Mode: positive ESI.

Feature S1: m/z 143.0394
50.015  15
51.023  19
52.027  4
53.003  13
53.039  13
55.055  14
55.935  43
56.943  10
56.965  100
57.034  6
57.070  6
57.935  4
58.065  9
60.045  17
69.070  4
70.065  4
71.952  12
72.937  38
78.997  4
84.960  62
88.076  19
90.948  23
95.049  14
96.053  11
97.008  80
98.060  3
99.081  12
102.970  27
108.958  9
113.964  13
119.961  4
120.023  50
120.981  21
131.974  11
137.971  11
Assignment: Fragments with one fitting formula: 95.049 C6H7O+, 51.023 C4H3+. Elutes at 5.7 min.

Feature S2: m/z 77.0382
50.016  38 [C4H2+•]
51.023  100 [C4H3+ (C2H2 lost)]
53.003  8
53.039  11
55.935  9
72.937  12
77.039  13 [C6H5+ (precursor)]
Assignment: [M+H-H2O]+ of C6H6O; best candidate, uncertain: Phenol, Oc1ccccc1. Estimated probability 0.68. Elutes at 5.7 min.
Possible structures for C6H6O [M+H-H2O]+ (probability): Phenol, Oc1ccccc1 68%; other 32%

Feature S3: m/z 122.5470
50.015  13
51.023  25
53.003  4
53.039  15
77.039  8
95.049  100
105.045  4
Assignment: Not annotated. Elutes at 5.7 min.

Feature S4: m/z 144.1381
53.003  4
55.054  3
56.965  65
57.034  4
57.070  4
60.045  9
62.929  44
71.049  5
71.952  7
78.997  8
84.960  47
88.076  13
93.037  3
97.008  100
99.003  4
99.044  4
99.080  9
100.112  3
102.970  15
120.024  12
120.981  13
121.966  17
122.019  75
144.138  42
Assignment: The ion is C8H18NO+. This scan alone may not settle the call. Much of the strong signal is not assigned to this ion. Elutes at 5.7 min.

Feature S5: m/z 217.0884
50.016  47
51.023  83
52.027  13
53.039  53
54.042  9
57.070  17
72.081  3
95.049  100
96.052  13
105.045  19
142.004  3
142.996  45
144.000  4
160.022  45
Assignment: Tentative formulas, best first: C10H17O3S+ (50% of fragment height). Fragments with one fitting formula: 95.049 C6H7O+, 57.070 C4H9+, 53.039 C4H5+, 51.023 C4H3+. Elutes at 5.7 min.

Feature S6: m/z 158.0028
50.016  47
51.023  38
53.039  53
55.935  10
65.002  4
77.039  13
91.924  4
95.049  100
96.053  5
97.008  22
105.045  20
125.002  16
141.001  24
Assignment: No confident match or formula. Elutes at 5.7 min.

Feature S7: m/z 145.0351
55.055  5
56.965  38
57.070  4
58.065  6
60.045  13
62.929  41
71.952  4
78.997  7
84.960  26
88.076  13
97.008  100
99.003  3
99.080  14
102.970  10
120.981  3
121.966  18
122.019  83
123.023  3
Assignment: Not annotated. Elutes at 5.8 min.

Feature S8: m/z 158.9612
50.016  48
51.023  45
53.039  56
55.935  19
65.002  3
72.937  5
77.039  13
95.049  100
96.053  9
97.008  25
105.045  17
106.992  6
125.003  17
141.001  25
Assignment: No annotation. Elutes at 5.8 min.

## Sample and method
Species: Homo sapiens
Mass spectrometer: Q Exactive
Material: plasma
Clinical group: first episode psychosis
Project: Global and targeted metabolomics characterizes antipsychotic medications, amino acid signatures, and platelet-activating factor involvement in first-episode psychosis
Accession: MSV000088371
